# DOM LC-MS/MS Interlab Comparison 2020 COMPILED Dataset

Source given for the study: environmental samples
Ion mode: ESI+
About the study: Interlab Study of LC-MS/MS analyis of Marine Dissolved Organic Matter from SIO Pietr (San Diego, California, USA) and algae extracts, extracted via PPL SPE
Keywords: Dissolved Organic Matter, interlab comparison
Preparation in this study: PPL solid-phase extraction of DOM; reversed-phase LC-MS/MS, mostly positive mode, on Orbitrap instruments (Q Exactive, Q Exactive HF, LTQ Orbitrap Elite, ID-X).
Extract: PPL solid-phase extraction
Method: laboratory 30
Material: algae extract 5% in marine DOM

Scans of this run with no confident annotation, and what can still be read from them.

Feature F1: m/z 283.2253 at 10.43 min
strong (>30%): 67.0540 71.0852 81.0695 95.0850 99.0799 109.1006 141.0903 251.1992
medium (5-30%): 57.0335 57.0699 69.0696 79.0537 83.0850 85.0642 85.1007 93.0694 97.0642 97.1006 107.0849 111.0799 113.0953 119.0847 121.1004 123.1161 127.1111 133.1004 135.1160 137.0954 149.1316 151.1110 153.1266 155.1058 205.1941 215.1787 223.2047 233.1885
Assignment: A weak lead: FA 16:2;O methyl ester, C17H30O3, [M+H]+.
Fragment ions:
- m/z 57.0335 C3H5O+
- m/z 57.0699 C4H9+
- m/z 67.0540 C5H7+
- m/z 69.0696 C5H9+
- m/z 71.0852 C5H11+
- m/z 79.0537 C6H7+
- m/z 81.0695 C6H9+
- m/z 83.0850 C6H11+
- m/z 85.0642 C5H9O+
- m/z 85.1007 C6H13+
- m/z 93.0694 C7H9+
- m/z 95.0850 C7H11+
- m/z 97.0642 C6H9O+
- m/z 97.1006 C7H13+
- m/z 99.0799 C6H11O+
- m/z 107.0849 C8H11+
- m/z 109.1006 C8H13+
- m/z 111.0799 C7H11O+
- m/z 113.0953 C7H13O+
- m/z 119.0847 C9H11+
- m/z 121.1004 C9H13+
- m/z 123.1161 C9H15+
- m/z 127.1111 C8H15O+
- m/z 133.1004 C10H13+
- m/z 135.1160 C10H15+
- m/z 137.0954 C9H13O+
- m/z 141.0903 C8H13O2+
- m/z 149.1316 C11H17+
- m/z 151.1110 C10H15O+
- m/z 153.1266 C10H17O+
- m/z 155.1058 C9H15O2+
- m/z 205.1941 C15H25+
- m/z 215.1787 C16H23+
- m/z 223.2047 C15H27O+
- m/z 233.1885 C16H25O+
- m/z 251.1992 C16H27O2+

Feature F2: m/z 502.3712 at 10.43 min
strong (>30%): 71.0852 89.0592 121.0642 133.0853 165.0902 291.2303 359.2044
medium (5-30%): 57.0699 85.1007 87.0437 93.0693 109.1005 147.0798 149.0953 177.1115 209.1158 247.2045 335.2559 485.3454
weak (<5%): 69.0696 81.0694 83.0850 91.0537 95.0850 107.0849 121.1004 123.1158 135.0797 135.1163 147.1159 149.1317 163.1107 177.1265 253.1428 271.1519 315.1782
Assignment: Tentatively CCCCCCCCCc1ccc(OCCOCCOCCOCCOCCOCCO)cc1 or a related isomer (C27H48O7, [M+NH4]+). Likely class: Benzene and substituted derivatives.
Fragment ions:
- m/z 57.0699 C4H9+
- m/z 69.0696 C5H9+
- m/z 71.0852 C5H11+
- m/z 81.0694 C6H9+
- m/z 85.1007 C6H13+
- m/z 87.0437 C4H7O2+
- m/z 93.0693 C7H9+
- m/z 95.0850 C7H11+
- m/z 109.1005 C8H13+
- m/z 121.0642 C8H9O+
- m/z 121.1004 C9H13+
- m/z 135.0797 C9H11O+
- m/z 147.0798 C10H11O+
- m/z 149.0953 C10H13O+
- m/z 165.0902 C10H13O2+
- m/z 209.1158 C12H17O3+
- m/z 247.2045 C17H27O+
- m/z 271.1519 C14H23O5+
- m/z 359.2044 C18H31O7+
- m/z 485.3454 C27H49O7+
Candidates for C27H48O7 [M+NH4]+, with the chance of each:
- CCCCCCC(C)(C)c1ccc(OCCOCCOCCOCCOCCOCCO)cc1 (0.21)
- CCCCCCCCCc1ccc(OCCOCCOCCOCCOCCOCCO)cc1 (0.14)
- something else (0.65)

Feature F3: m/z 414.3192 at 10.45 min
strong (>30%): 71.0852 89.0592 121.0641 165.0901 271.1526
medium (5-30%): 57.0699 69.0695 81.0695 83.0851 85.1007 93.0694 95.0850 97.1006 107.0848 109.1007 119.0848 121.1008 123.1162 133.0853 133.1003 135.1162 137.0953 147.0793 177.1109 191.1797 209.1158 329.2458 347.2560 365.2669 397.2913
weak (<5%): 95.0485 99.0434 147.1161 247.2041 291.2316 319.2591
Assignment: Tentatively nonoxynol 4, CCCCCCCCCc1ccc(OCCOCCOCCOCCO)cc1 or a related isomer (C23H40O5, [M+NH4]+).
Fragment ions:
- m/z 57.0699 C4H9+
- m/z 69.0695 C5H9+
- m/z 71.0852 C5H11+
- m/z 81.0695 C6H9+
- m/z 83.0851 C6H11+
- m/z 85.1007 C6H13+
- m/z 93.0694 C7H9+
- m/z 95.0485 C6H7O+
- m/z 95.0850 C7H11+
- m/z 97.1006 C7H13+
- m/z 99.0434 C5H7O2+
- m/z 107.0848 C8H11+
- m/z 109.1007 C8H13+
- m/z 119.0848 C9H11+
- m/z 121.0641 C8H9O+
- m/z 121.1008 C9H13+
- m/z 123.1162 C9H15+
- m/z 133.1003 C10H13+
- m/z 135.1162 C10H15+
- m/z 137.0953 C9H13O+
- m/z 147.0793 C10H11O+
- m/z 147.1161 C11H15+
- m/z 165.0901 C10H13O2+
- m/z 209.1158 C12H17O3+
- m/z 271.1526 C14H23O5+
- m/z 329.2458 C22H33O2+
- m/z 347.2560 C22H35O3+
- m/z 365.2669 C22H37O4+
Candidates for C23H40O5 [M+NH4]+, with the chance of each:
- CCCCCCC(C)(C)c1ccc(OCCOCCOCCOCCO)cc1 (0.30)
- nonoxynol 4, CCCCCCCCCc1ccc(OCCOCCOCCOCCO)cc1 (0.19)
- something else (0.51)

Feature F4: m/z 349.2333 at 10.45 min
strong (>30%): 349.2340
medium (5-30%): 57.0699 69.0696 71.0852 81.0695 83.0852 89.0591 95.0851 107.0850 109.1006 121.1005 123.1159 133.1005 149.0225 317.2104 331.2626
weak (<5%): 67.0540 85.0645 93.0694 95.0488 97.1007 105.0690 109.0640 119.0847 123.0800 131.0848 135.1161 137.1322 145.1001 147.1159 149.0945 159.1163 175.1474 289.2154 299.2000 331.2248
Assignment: Ion C19H34NaO4+, likely [M+Na]+ of C19H34O4; structure open. This ion alone may not settle the call.
Fragment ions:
- m/z 57.0699 C4H9+
- m/z 67.0540 C5H7+
- m/z 69.0696 C5H9+
- m/z 71.0852 C5H11+
- m/z 81.0695 C6H9+
- m/z 83.0852 C6H11+
- m/z 85.0645 C5H9O+
- m/z 93.0694 C7H9+
- m/z 95.0488 C6H7O+
- m/z 95.0851 C7H11+
- m/z 97.1007 C7H13+
- m/z 105.0690 C8H9+
- m/z 107.0850 C8H11+
- m/z 109.0640 C7H9O+
- m/z 109.1006 C8H13+
- m/z 119.0847 C9H11+
- m/z 121.1005 C9H13+
- m/z 123.0800 C8H11O+
- m/z 123.1159 C9H15+
- m/z 131.0848 C10H11+
- m/z 133.1005 C10H13+
- m/z 135.1161 C10H15+
- m/z 137.1322 C10H17+
- m/z 145.1001 C11H13+
- m/z 147.1159 C11H15+
- m/z 149.0945 C10H13O+
- m/z 159.1163 C12H15+
- m/z 175.1474 C13H19+
- m/z 289.2154 C19H29O2+
- m/z 349.2340 C19H34NaO4+ (precursor)

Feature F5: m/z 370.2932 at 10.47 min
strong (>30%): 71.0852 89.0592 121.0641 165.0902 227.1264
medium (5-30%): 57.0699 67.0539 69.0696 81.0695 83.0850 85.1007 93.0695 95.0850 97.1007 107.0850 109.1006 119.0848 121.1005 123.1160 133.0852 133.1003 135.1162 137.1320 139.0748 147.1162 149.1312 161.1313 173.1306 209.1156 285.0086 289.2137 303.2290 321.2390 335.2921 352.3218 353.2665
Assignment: Ion C21H40NO4+, likely [M+NH4]+ of C21H36O4; structure open. This scan alone may not settle the call.
Fragment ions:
- m/z 57.0699 C4H9+
- m/z 67.0539 C5H7+
- m/z 69.0696 C5H9+
- m/z 71.0852 C5H11+
- m/z 81.0695 C6H9+
- m/z 83.0850 C6H11+
- m/z 85.1007 C6H13+
- m/z 93.0695 C7H9+
- m/z 95.0850 C7H11+
- m/z 97.1007 C7H13+
- m/z 107.0850 C8H11+
- m/z 109.1006 C8H13+
- m/z 119.0848 C9H11+
- m/z 121.0641 C8H9O+
- m/z 121.1005 C9H13+
- m/z 123.1160 C9H15+
- m/z 133.1003 C10H13+
- m/z 135.1162 C10H15+
- m/z 137.1320 C10H17+
- m/z 139.0748 C8H11O2+
- m/z 147.1162 C11H15+
- m/z 149.1312 C11H17+
- m/z 161.1313 C12H17+
- m/z 165.0902 C10H13O2+
- m/z 173.1306 C13H17+
- m/z 227.1264 C12H19O4+
- m/z 289.2137 C19H29O2+
- m/z 353.2665 C21H37O4+
Candidates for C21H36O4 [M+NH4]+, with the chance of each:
- CCCCCCC(C)(C)c1ccc(OCCOCCOCCO)cc1 (0.24)
- something else (0.76)

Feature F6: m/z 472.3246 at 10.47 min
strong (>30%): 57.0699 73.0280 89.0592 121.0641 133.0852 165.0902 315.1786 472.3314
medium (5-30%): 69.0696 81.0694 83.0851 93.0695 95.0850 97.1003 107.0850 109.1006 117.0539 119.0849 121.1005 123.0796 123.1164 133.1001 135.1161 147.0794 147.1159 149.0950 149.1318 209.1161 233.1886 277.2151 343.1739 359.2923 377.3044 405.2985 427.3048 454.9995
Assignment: Ion C25H46NO7+, likely [M+NH4]+ of C25H42O7; structure open.
Fragment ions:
- m/z 57.0699 C4H9+
- m/z 69.0696 C5H9+
- m/z 73.0280 C3H5O2+
- m/z 81.0694 C6H9+
- m/z 83.0851 C6H11+
- m/z 93.0695 C7H9+
- m/z 95.0850 C7H11+
- m/z 97.1003 C7H13+
- m/z 107.0850 C8H11+
- m/z 109.1006 C8H13+
- m/z 117.0539 C5H9O3+
- m/z 119.0849 C9H11+
- m/z 121.0641 C8H9O+
- m/z 121.1005 C9H13+
- m/z 123.0796 C8H11O+
- m/z 123.1164 C9H15+
- m/z 133.1001 C10H13+
- m/z 135.1161 C10H15+
- m/z 147.0794 C10H11O+
- m/z 147.1159 C11H15+
- m/z 149.0950 C10H13O+
- m/z 149.1318 C11H17+
- m/z 165.0902 C10H13O2+
- m/z 209.1161 C12H17O3+
- m/z 233.1886 C16H25O+
- m/z 277.2151 C18H29O2+
- m/z 315.1786 C16H27O6+
- m/z 343.1739 C17H27O7+
- m/z 359.2923 C24H39O2+

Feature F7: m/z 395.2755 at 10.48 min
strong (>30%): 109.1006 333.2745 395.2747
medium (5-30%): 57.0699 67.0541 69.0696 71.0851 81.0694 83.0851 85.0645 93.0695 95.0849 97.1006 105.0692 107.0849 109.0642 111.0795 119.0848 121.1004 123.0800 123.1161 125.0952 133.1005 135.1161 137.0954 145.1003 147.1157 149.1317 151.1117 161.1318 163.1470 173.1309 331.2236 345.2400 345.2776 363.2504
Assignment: Best ion formula, uncertain: C21H40NaO5+. This ion alone may not settle the call.
Fragment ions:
- m/z 57.0699 C4H9+
- m/z 67.0541 C5H7+
- m/z 69.0696 C5H9+
- m/z 71.0851 C5H11+
- m/z 81.0694 C6H9+
- m/z 83.0851 C6H11+
- m/z 85.0645 C5H9O+
- m/z 93.0695 C7H9+
- m/z 95.0849 C7H11+
- m/z 97.1006 C7H13+
- m/z 105.0692 C8H9+
- m/z 107.0849 C8H11+
- m/z 109.0642 C7H9O+
- m/z 109.1006 C8H13+
- m/z 111.0795 C7H11O+
- m/z 119.0848 C9H11+
- m/z 121.1004 C9H13+
- m/z 123.0800 C8H11O+
- m/z 123.1161 C9H15+
- m/z 125.0952 C8H13O+
- m/z 133.1005 C10H13+
- m/z 135.1161 C10H15+
- m/z 137.0954 C9H13O+
- m/z 145.1003 C11H13+
- m/z 147.1157 C11H15+
- m/z 149.1317 C11H17+
- m/z 151.1117 C10H15O+
- m/z 161.1318 C12H17+
- m/z 163.1470 C12H19+
- m/z 173.1309 C13H17+
- m/z 333.2745 C20H38NaO2+
- m/z 395.2747 C21H40NaO5+ (precursor)

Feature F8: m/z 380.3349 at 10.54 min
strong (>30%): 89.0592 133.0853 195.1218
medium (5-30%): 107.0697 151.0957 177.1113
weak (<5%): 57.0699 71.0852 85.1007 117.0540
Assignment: Tentatively 3,6,9,12-Tetraoxatetracosan-1-ol, CCCCCCCCCCCCOCCOCCOCCOCCO or a related isomer (C20H42O5, [M+NH4]+). Likely class: Organooxygen compounds.
Fragment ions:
- m/z 107.0697 C4H11O3+
- m/z 151.0957 C6H15O4+
- m/z 195.1218 C8H19O5+
Candidates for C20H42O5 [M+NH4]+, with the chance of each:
- 3,6,9,12-Tetraoxatetracosan-1-ol, CCCCCCCCCCCCOCCOCCOCCOCCO (0.69)
- 2-[2-[2-(2-dodecan-2-yloxyethoxy)ethoxy]ethoxy]ethanol, CCCCCCCCCCC(C)OCCOCCOCCOCCO (0.09)
- 2-[2-[2-(2-dodecan-3-yloxyethoxy)ethoxy]ethoxy]ethanol, CCCCCCCCCC(CC)OCCOCCOCCOCCO (0.06)
- something else (0.16)

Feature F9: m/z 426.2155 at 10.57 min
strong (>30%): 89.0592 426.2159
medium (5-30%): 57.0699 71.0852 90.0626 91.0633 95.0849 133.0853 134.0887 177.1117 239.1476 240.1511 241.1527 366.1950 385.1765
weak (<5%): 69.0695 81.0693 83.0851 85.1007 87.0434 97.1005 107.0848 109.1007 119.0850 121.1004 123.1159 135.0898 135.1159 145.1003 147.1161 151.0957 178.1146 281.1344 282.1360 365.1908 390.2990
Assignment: Neutral losses: C2H4O2 to 366.1950. Small ions: 133.0853 C6H13O3+, 121.1004 C9H13+, 109.1007 C8H13+, 95.0849 C7H11+, 89.0592 C4H9O2+, 85.1007 C6H13+, 83.0851 C6H11+, 81.0693 C6H9+, 71.0852 C5H11+, 69.0695 C5H9+, 57.0699 C4H9+. Often a marker: 133.0853 (polyethylene glycol unit), 89.0592 (polyethylene glycol unit); isomers are possible. No confident formula. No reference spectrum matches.

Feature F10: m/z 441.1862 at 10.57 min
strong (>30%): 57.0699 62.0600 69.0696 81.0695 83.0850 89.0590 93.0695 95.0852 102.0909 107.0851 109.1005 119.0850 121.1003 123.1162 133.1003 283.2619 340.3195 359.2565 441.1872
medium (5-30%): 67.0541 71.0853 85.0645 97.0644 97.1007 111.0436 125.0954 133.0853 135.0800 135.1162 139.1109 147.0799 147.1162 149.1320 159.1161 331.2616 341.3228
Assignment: Small ions: 159.1161 C12H15+, 149.1320 C11H17+, 147.1162 C11H15+, 139.1109 C9H15O+, 135.1162 C10H15+, 135.0800 C9H11O+, 133.1003 C10H13+, 133.0853 C6H13O3+, 125.0954 C8H13O+, 123.1162 C9H15+, 121.1003 C9H13+, 119.0850 C9H11+, 111.0436 C6H7O2+, 109.1005 C8H13+, 107.0851 C8H11+, 102.0909 C5H12NO+, 97.1007 C7H13+, 97.0644 C6H9O+, 95.0852 C7H11+, 93.0695 C7H9+, 89.0590 C4H9O2+, 85.0645 C5H9O+, 83.0850 C6H11+, 81.0695 C6H9+, 71.0853 C5H11+, 69.0696 C5H9+, 67.0541 C5H7+, 62.0600 C2H8NO+, 57.0699 C4H9+. Often a marker: 133.0853 (polyethylene glycol unit), 89.0590 (polyethylene glycol unit); isomers are possible. No confident formula. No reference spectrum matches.

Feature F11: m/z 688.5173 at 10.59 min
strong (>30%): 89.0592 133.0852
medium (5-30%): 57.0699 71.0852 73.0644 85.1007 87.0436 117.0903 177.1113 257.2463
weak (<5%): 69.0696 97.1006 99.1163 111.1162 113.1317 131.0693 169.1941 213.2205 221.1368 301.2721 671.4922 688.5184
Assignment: Tentatively CCCCCCCCCCCCOCCOCCOCCOCCOCCOCCOCCOCCOCCOCCOCCO or a related isomer (C34H70O12, [M+NH4]+).
Fragment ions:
- m/z 57.0699 C4H9+
- m/z 71.0852 C5H11+
- m/z 73.0644 C4H9O+
- m/z 85.1007 C6H13+
- m/z 87.0436 C4H7O2+
- m/z 89.0592 C4H9O2+
- m/z 97.1006 C7H13+
- m/z 117.0903 C6H13O2+
- m/z 133.0852 C6H13O3+
- m/z 177.1113 C8H17O4+
- m/z 221.1368 C10H21O5+
- m/z 257.2463 C16H33O2+
- m/z 301.2721 C18H37O3+
- m/z 671.4922 C34H71O12+
- m/z 688.5184 C34H74NO12+ (precursor)
Candidates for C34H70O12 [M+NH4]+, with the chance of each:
- CCCCCCCCCCCCOCCOCCOCCOCCOCCOCCOCCOCCOCCOCCOCCO (0.57)
- something else (0.43)

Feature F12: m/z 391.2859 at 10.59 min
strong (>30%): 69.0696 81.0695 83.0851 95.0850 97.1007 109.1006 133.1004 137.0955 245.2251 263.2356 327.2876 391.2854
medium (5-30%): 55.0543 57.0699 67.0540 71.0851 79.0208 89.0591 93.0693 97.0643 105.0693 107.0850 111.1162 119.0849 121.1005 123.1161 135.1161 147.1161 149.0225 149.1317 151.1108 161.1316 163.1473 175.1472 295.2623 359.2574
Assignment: Small ions: 163.1473 C12H19+, 161.1316 C12H17+, 151.1108 C10H15O+, 149.1317 C11H17+, 147.1161 C11H15+, 137.0955 C9H13O+, 135.1161 C10H15+, 133.1004 C10H13+, 123.1161 C9H15+, 121.1005 C9H13+, 119.0849 C9H11+, 111.1162 C8H15+, 109.1006 C8H13+, 107.0850 C8H11+, 105.0693 C8H9+, 97.1007 C7H13+, 97.0643 C6H9O+, 95.0850 C7H11+, 93.0693 C7H9+, 89.0591 C4H9O2+, 83.0851 C6H11+, 81.0695 C6H9+, 71.0851 C5H11+, 69.0696 C5H9+, 67.0540 C5H7+, 57.0699 C4H9+, 55.0543 C4H7+. Often a marker: 89.0591 (polyethylene glycol unit); isomers are possible. Formula candidates: C21H43O4S+ (100% of fragment height). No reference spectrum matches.

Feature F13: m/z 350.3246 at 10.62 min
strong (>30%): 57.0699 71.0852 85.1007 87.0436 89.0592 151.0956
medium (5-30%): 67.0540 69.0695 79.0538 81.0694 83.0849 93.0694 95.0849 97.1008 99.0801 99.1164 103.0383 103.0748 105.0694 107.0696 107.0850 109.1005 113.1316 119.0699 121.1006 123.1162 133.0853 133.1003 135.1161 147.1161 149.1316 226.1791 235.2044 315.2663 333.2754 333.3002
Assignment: Tentatively 2-[2-(2-tridecoxyethoxy)ethoxy]ethanol, CCCCCCCCCCCCCOCCOCCOCCO or a related isomer (C19H40O4, [M+NH4]+). Likely class: Organooxygen compounds.
Fragment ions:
- m/z 57.0699 C4H9+
- m/z 67.0540 C5H7+
- m/z 69.0695 C5H9+
- m/z 71.0852 C5H11+
- m/z 79.0538 C6H7+
- m/z 81.0694 C6H9+
- m/z 83.0849 C6H11+
- m/z 85.1007 C6H13+
- m/z 87.0436 C4H7O2+
- m/z 93.0694 C7H9+
- m/z 95.0849 C7H11+
- m/z 97.1008 C7H13+
- m/z 99.0801 C6H11O+
- m/z 99.1164 C7H15+
- m/z 103.0383 C4H7O3+
- m/z 103.0748 C5H11O2+
- m/z 105.0694 C8H9+
- m/z 107.0696 C4H11O3+
- m/z 107.0850 C8H11+
- m/z 109.1005 C8H13+
- m/z 113.1316 C8H17+
- m/z 119.0699 C5H11O3+
- m/z 121.1006 C9H13+
- m/z 123.1162 C9H15+
- m/z 133.1003 C10H13+
- m/z 135.1161 C10H15+
- m/z 147.1161 C11H15+
- m/z 149.1316 C11H17+
- m/z 151.0956 C6H15O4+
Candidates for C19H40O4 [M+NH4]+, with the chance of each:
- 2-[2-(2-tridecoxyethoxy)ethoxy]ethanol, CCCCCCCCCCCCCOCCOCCOCCO (0.41)
- 2-[2-[2-(11-methyldodecoxy)ethoxy]ethoxy]ethanol, CC(C)CCCCCCCCCCOCCOCCOCCO (0.04)
- something else (0.55)

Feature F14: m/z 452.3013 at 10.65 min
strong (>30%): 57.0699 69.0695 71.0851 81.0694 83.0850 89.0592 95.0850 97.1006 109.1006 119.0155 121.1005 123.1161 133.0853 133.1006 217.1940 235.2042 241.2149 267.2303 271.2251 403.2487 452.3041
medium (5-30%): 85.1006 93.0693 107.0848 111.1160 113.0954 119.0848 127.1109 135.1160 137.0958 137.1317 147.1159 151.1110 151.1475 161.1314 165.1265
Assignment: Ion C22H46NO6S+, likely [M+NH4]+ of C22H42O6S; structure open.
Fragment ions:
- m/z 57.0699 C4H9+
- m/z 69.0695 C5H9+
- m/z 71.0851 C5H11+
- m/z 81.0694 C6H9+
- m/z 83.0850 C6H11+
- m/z 85.1006 C6H13+
- m/z 93.0693 C7H9+
- m/z 95.0850 C7H11+
- m/z 97.1006 C7H13+
- m/z 107.0848 C8H11+
- m/z 109.1006 C8H13+
- m/z 111.1160 C8H15+
- m/z 113.0954 C7H13O+
- m/z 119.0155 C4H7O2S+
- m/z 119.0848 C9H11+
- m/z 121.1005 C9H13+
- m/z 123.1161 C9H15+
- m/z 127.1109 C8H15O+
- m/z 133.1006 C10H13+
- m/z 135.1160 C10H15+
- m/z 137.0958 C9H13O+
- m/z 137.1317 C10H17+
- m/z 147.1159 C11H15+
- m/z 151.1110 C10H15O+
- m/z 151.1475 C11H19+
- m/z 161.1314 C12H17+
- m/z 165.1265 C11H17O+
- m/z 217.1940 C16H25+
- m/z 235.2042 C16H27O+
- m/z 241.2149 C15H29O2+
- m/z 267.2303 C17H31O2+
- m/z 271.2251 C16H31O3+
- m/z 403.2487 C21H39O5S+
- m/z 452.3041 C22H46NO6S+ (precursor)

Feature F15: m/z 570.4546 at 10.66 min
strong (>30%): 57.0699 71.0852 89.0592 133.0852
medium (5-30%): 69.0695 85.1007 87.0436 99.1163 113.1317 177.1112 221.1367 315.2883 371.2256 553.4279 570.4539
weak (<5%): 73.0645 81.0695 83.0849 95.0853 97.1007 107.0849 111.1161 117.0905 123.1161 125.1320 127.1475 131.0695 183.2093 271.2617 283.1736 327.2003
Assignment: Tentatively CCCCCCCCCCCCCOCCOCCOCCOCCOCCOCCOCCOCCO or a related isomer (C29H60O9, [M+NH4]+). Likely class: Organooxygen compounds.
Fragment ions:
- m/z 57.0699 C4H9+
- m/z 69.0695 C5H9+
- m/z 71.0852 C5H11+
- m/z 73.0645 C4H9O+
- m/z 85.1007 C6H13+
- m/z 87.0436 C4H7O2+
- m/z 89.0592 C4H9O2+
- m/z 99.1163 C7H15+
- m/z 113.1317 C8H17+
- m/z 117.0905 C6H13O2+
- m/z 133.0852 C6H13O3+
- m/z 177.1112 C8H17O4+
- m/z 221.1367 C10H21O5+
- m/z 371.2256 C16H35O9+
- m/z 553.4279 C29H61O9+
- m/z 570.4539 C29H64NO9+ (precursor)
Candidates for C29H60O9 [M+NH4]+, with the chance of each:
- CCCCCCCCCCCCCOCCOCCOCCOCCOCCOCCOCCOCCO (0.41)
- CC(C)CCCCCCCCCCOCCOCCOCCOCCOCCOCCOCCOCCO (0.10)
- something else (0.49)

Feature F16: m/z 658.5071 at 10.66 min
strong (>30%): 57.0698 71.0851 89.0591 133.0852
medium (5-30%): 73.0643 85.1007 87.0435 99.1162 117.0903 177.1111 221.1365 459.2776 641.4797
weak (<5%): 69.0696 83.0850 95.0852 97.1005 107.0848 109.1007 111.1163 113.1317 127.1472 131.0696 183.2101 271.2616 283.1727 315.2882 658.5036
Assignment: Tentatively C13-Alcohol-10-ethoxylate, CCCCCCCCCCCCCOCCOCCOCCOCCOCCOCCOCCOCCOCCOCCO or a related isomer (C33H68O11, [M+NH4]+). Likely class: Organooxygen compounds.
Fragment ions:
- m/z 57.0698 C4H9+
- m/z 69.0696 C5H9+
- m/z 71.0851 C5H11+
- m/z 73.0643 C4H9O+
- m/z 85.1007 C6H13+
- m/z 87.0435 C4H7O2+
- m/z 89.0591 C4H9O2+
- m/z 99.1162 C7H15+
- m/z 113.1317 C8H17+
- m/z 117.0903 C6H13O2+
- m/z 133.0852 C6H13O3+
- m/z 177.1111 C8H17O4+
- m/z 183.2101 C13H27+
- m/z 221.1365 C10H21O5+
- m/z 459.2776 C20H43O11+
- m/z 641.4797 C33H69O11+
- m/z 658.5036 C33H72NO11+ (precursor)
Candidates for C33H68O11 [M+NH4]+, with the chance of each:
- C13-Alcohol-10-ethoxylate, CCCCCCCCCCCCCOCCOCCOCCOCCOCCOCCOCCOCCOCCOCCO (0.38)
- CC(C)CCCCCCCCCCOCCOCCOCCOCCOCCOCCOCCOCCOCCOCCO (0.04)
- something else (0.58)
